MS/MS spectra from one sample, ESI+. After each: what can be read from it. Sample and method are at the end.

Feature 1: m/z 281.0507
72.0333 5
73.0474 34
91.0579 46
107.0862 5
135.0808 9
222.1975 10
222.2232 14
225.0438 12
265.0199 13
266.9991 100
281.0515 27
Reads as siloxane background ion. tR 5.4 min.

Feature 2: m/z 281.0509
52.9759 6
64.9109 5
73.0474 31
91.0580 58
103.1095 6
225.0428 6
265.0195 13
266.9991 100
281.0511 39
Reads as siloxane background ion. tR 5.0 min.

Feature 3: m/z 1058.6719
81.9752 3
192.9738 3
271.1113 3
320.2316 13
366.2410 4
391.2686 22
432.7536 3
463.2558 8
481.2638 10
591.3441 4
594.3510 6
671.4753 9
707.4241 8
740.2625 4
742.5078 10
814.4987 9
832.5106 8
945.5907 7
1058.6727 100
Likely formula C53H93N7O13 ([M+Na]+, ion C53H93N7NaO13+). tR 5.4 min.
Possible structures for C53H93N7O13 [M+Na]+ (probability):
- Surfactin C, CC(C)CCCCCCCCCC1CC(O)=NC(CCC(=O)O)C(O)=NC(CC(C)C)C(O)=NC(CC(C)C)C(O)=NC(C(C)C)C(O)=NC(CC(=O)O)C(O)=NC(CC(C)C)C(O)=NC(CC(C)C)C(=O)O1, p=0.30
- CC(C)CCCCCCCCCCC1OC(=O)C(CC(C)C)NC(=O)C(CC(C)C)NC(=O)C(CC(=O)O)NC(=O)C(C(C)C)NC(=O)C(CC(C)C)NC(=O)C(CC(C)C)NC(=O)C(CCC(=O)O)NC1=O, p=0.10
- CCCCCCCCCCCCC1CC(=O)NC(CCC(=O)O)C(=O)NC(CC(C)C)C(=O)NC(CC(C)C)C(=O)NC(C(C)C)C(=O)NC(CC(=O)O)C(=O)NC(CC(C)C)C(=O)NC(CC(C)C)C(=O)O1, p=0.10
- CCC(C)CCCCCCCCC1CC(O)=NC(CCC(=O)O)C(O)=NC(CC(C)C)C(O)=NC(CC(C)C)C(O)=NC(C(C)C)C(O)=NC(CC(=O)O)C(O)=NC(CC(C)C)C(O)=NC(CC(C)C)C(=O)O1, p=0.06
- CCC(C)CCCCCCCCC1CC(=O)NC(CCC(=O)O)C(=O)NC(CC(C)C)C(=O)NC(CC(C)C)C(=O)NC(C(C)C)C(=O)NC(CC(=O)O)C(=O)NC(CC(C)C)C(=O)NC(C(C)CC)C(=O)O1, p=0.06
- other, p=0.38
Annotated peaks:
- m/z 1058.6727 C53H93N7NaO13+ precursor
- m/z 814.4987 C43H68N5O10+
- m/z 320.2316 C16H31N3NaO2+

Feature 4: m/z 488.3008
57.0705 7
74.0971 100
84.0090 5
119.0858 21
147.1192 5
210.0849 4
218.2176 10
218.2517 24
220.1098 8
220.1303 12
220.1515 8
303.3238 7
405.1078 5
Tentative composition C28H42NO6+. This scan alone may not settle the call. tR 5.5 min.
Annotated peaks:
- m/z 119.0858 C9H11+
- m/z 84.0090 C3H2NO2+
- m/z 74.0971 C4H12N+
- m/z 57.0705 C4H9+

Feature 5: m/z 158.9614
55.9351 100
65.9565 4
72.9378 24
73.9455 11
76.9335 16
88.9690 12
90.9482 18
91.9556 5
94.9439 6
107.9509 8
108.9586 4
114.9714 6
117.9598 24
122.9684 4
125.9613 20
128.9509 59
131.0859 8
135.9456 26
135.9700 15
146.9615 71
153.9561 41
Reads as inorganic or metal-containing ion. tR 5.5 min.

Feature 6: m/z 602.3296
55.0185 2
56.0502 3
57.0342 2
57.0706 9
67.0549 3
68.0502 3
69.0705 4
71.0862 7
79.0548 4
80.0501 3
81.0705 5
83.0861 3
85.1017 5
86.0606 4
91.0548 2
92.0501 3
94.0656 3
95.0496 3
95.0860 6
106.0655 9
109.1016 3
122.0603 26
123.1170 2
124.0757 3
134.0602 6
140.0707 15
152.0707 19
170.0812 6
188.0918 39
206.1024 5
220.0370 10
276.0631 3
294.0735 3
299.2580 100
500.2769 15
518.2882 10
Low-mass fragments fit 170.0812 C8H12NO3+, 152.0707 C8H10NO2+, 140.0707 C7H10NO2+, 122.0603 C7H8NO+, 106.0655 C7H8N+, 95.0860 C7H11+, 81.0705 C6H9+, 71.0862 C5H11+. Ranked ion formulas (unconfirmed): C26H53NO12P+ (score 0.27, explains 96%). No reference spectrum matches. tR 5.1 min.

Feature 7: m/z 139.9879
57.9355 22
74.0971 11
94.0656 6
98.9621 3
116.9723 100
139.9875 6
Reads as inorganic or metal-containing ion. This scan alone may not settle the call. tR 5.5 min.

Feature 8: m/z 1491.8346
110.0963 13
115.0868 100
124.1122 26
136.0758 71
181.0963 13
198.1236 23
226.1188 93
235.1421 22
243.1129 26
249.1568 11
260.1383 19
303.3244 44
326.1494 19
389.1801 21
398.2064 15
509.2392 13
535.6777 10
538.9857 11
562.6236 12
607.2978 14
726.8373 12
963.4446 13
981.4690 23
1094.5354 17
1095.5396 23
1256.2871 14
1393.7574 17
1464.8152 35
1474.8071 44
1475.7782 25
Tentatively CCC(C)CCCCCCCCCCC(O)CC(=O)NC(CCC(=O)O)C(=O)NC(CCCN)C(=O)NC1Cc2ccc(cc2)OC(=O)C(C(C)C)NC(=O)C(Cc2ccc(O)cc2)NC(=O)C(CCC(N)=O)NC(=O)C2CCCN2C(=O)C(C(C)C)NC(=O)C(CCC(=O)O)NC(=O)C(C(C)O)NC1=O or a related isomer (C74H114N12O20, [M+H]+). tR 5.1 min.
Possible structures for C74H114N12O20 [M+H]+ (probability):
- Plipastatin B 1, CCCCCCCCCCCCCC(O)CC(=O)NC(CCC(=O)O)C(=O)NC(CCCN)C(=O)NC1Cc2ccc(cc2)OC(=O)C(C(C)CC)NC(=O)C(Cc2ccc(O)cc2)NC(=O)C(CCC(N)=O)NC(=O)C2CCCN2C(=O)C(C(C)C)NC(=O)C(CCC(=O)O)NC(=O)C(C(C)O)NC1=O, p=0.20
- SNA-60-367-8, CCCCCCCCCCCCCCC(O)CC(=O)NC(CCC(=O)O)C(=O)NC(CCCN)C(=O)NC1Cc2ccc(cc2)OC(=O)C(C(C)C)NC(=O)C(Cc2ccc(O)cc2)NC(=O)C(CCC(N)=O)NC(=O)C2CCCN2C(=O)C(C(C)C)NC(=O)C(CCC(=O)O)NC(=O)C(C(C)O)NC1=O, p=0.13
- SNA-60-367-5, CCC(C)C1N=C(O)C(Cc2ccc(O)cc2)N=C(O)C(CCC(N)=O)N=C(O)C2CCCN2C(=O)C(C(C)C)N=C(O)C(CCC(=O)O)N=C(O)C(C(C)O)N=C(O)C(NC(=O)C(CCCN)NC(=O)C(CCC(=O)O)NC(=O)CC(O)CCCCCCCCCCC(C)C)Cc2ccc(cc2)OC1=O, p=0.10
- CCC(C)CCCCCCCCCCC(O)CC(=O)NC(CCC(=O)O)C(=O)NC(CCCN)C(=O)NC1Cc2ccc(cc2)OC(=O)C(C(C)C)NC(=O)C(Cc2ccc(O)cc2)NC(=O)C(CCC(N)=O)NC(=O)C2CCCN2C(=O)C(C(C)C)NC(=O)C(CCC(=O)O)NC(=O)C(C(C)O)NC1=O, p=0.06
- CCC(C)CCCCCCCCCCC(O)CC(=O)NC(CCC(=O)O)C(=O)NC(CCCN)C(=O)NC1Cc2ccc(cc2)OC(=O)C(C(C)CC)N=C(O)C(Cc2ccc(O)cc2)N=C(O)C(CCC(N)=O)N=C(O)C2CCCN2C(=O)C(CC)N=C(O)C(CCC(=O)O)N=C(O)C(C(C)O)N=C1O, p=0.05
- other, p=0.46
Annotated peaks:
- m/z 1474.8071 C74H112N11O20+ (loss of NH3)
- m/z 1464.8152 C72H112N12O20+•
- m/z 398.2064 C18H24N9O2+
- m/z 303.3244 C15H39N6+
- m/z 260.1383 C12H16N6O+•
- m/z 243.1129 C14H15N2O2+
- m/z 235.1421 C9H15N8+
- m/z 226.1188 C10H16N3O3+
- m/z 198.1236 C9H16N3O2+
- m/z 181.0963 C7H11N5O+•
- m/z 136.0758 C8H10NO+
- m/z 124.1122 C8H14N+
- m/z 115.0868 C5H11N2O+
- m/z 110.0963 C7H12N+

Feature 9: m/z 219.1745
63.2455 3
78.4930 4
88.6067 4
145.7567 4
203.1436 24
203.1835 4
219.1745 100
Ion formula C15H23O+; adduct and structure open. This scan alone may not settle the call. tR 5.6 min.
Possible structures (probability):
- 2-[1-methyl-2,4-bis(prop-1-en-2-yl)cyclohexyl]ethenone, C=C(C)C1CCC(C)(C=C=O)C(C(=C)C)C1 as [M+H]+, p=0.22
- Turmerone, CC(C)=CC(=O)CC(C)C1=CCC(C)=CC1 as [M+H]+, p=0.11
- 3,5-Di-tert-butyl-4-hydroxybenzyl alcohol, CC(C)(C)c1cc(CO)cc(C(C)(C)C)c1O as [M+H-H2O]+, p=0.04
- other, p=0.63
Annotated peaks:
- m/z 219.1745 C15H23O+ precursor
- m/z 203.1436 C14H19O+ (loss of CH4)

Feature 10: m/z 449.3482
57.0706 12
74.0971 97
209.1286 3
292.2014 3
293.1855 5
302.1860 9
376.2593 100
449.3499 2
Low-mass fragments fit 74.0971 C4H12N+. Ranked ion formulas (unconfirmed): C25H45N4O3+ (score 0.19, explains 78%). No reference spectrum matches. tR 4.9 min.

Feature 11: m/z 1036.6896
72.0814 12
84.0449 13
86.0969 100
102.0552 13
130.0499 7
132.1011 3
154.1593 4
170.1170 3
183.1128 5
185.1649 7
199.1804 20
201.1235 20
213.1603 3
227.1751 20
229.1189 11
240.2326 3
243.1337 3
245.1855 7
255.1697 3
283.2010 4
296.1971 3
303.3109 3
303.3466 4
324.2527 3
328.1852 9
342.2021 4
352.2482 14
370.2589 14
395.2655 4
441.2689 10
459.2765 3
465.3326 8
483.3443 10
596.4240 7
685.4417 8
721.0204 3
Likely formula C53H93N7O13 ([M+H]+, ion C53H94N7O13+). tR 5.4 min.
Possible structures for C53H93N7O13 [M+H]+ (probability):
- Surfactin C, CC(C)CCCCCCCCCC1CC(O)=NC(CCC(=O)O)C(O)=NC(CC(C)C)C(O)=NC(CC(C)C)C(O)=NC(C(C)C)C(O)=NC(CC(=O)O)C(O)=NC(CC(C)C)C(O)=NC(CC(C)C)C(=O)O1, p=0.30
- CCCCCCCCCCCCC1CC(=O)NC(CCC(=O)O)C(=O)NC(CC(C)C)C(=O)NC(CC(C)C)C(=O)NC(C(C)C)C(=O)NC(CC(=O)O)C(=O)NC(CC(C)C)C(=O)NC(CC(C)C)C(=O)O1, p=0.08
- CCC(C)CCCCCCCCC1CC(O)=NC(CCC(=O)O)C(O)=NC(CC(C)C)C(O)=NC(CC(C)C)C(O)=NC(C(C)C)C(O)=NC(CC(=O)O)C(O)=NC(CC(C)C)C(O)=NC(CC(C)C)C(=O)O1, p=0.07
- CCC(C)CCCCCCCCC1CC(=O)NC(CCC(=O)O)C(=O)NC(CC(C)C)C(=O)NC(CC(C)C)C(=O)NC(C(C)C)C(=O)NC(CC(=O)O)C(=O)NC(CC(C)C)C(=O)NC(C(C)CC)C(=O)O1, p=0.05
- [Ile7]-surfactin, CCC(C)C1NC(=O)C(CC(C)C)NC(=O)C(CC(=O)O)NC(=O)C(C(C)C)NC(=O)C(CC(C)C)NC(=O)C(CC(C)C)NC(=O)C(CCC(=O)O)NC(=O)CC(CCCCCCCCCC(C)C)OC1=O, p=0.04
- other, p=0.46
Annotated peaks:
- m/z 596.4240 C27H58N5O9+
- m/z 465.3326 C26H45N2O5+
- m/z 370.2589 C20H36NO5+
- m/z 352.2482 C20H34NO4+
- m/z 342.2021 C16H28N3O5+
- m/z 245.1855 C12H25N2O3+
- m/z 229.1189 C10H17N2O4+
- m/z 227.1751 C12H23N2O2+
- m/z 201.1235 C9H17N2O3+
- m/z 199.1804 C11H23N2O+
- m/z 185.1649 C10H21N2O+
- m/z 183.1128 C9H15N2O2+
- m/z 154.1593 C10H20N+
- m/z 130.0499 C5H8NO3+
- m/z 102.0552 C4H8NO2+
- m/z 86.0969 C5H12N+
- m/z 84.0449 C4H6NO+
- m/z 72.0814 C4H10N+

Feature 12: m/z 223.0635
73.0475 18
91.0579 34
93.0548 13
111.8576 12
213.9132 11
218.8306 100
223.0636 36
Reads as metal adduct ion. This scan alone may not settle the call. tR 5.0 min.

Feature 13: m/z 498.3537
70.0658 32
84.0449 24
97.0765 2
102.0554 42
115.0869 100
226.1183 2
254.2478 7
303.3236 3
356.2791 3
Likely formula C26H47N3O6 ([M+H]+, ion C26H48N3O6+). tR 5.4 min.
Annotated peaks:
- m/z 254.2478 C16H32NO+
- m/z 115.0869 C5H11N2O+
- m/z 102.0554 C4H8NO2+
- m/z 84.0449 C4H6NO+
- m/z 70.0658 C4H8N+

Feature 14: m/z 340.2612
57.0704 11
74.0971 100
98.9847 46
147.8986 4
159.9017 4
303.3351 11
Low-mass fragments fit 74.0971 C4H12N+, 57.0704 C4H9+. Formula: undetermined. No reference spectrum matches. tR 5.5 min.

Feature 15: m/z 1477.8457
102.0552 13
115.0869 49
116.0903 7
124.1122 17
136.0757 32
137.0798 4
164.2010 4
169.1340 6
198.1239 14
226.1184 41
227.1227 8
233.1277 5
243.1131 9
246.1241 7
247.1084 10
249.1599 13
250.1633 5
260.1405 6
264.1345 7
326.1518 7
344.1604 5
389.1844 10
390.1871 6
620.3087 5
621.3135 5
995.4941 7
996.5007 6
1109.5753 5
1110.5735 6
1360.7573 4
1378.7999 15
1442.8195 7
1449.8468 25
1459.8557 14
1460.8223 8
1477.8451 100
Tentatively CCC(C)CCCCCCCCCCCCC(=O)NC(CCC(=O)O)C(=O)NC(CCCN)C(=O)NC1Cc2ccc(cc2)OC(=O)C(C(C)CC)NC(=O)C(Cc2ccc(O)cc2)NC(=O)C(CCC(N)=O)NC(=O)C2CCCN2C(=O)C(C)(C)NC(=O)C(CCC(=O)O)NC(=O)C(C(C)O)NC1=O or a related isomer (C74H114N12O19, [M+H]+). What was isolated is the M+2 isotope of that ion. tR 5.3 min.

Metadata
Listed for the study as a whole: Botrytis cinerea, Bacillus subtilis
Mass spectrometer: Q Exactive HF
Method: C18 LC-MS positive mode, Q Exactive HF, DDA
Study: Botrytis-Bacillus - Interaction
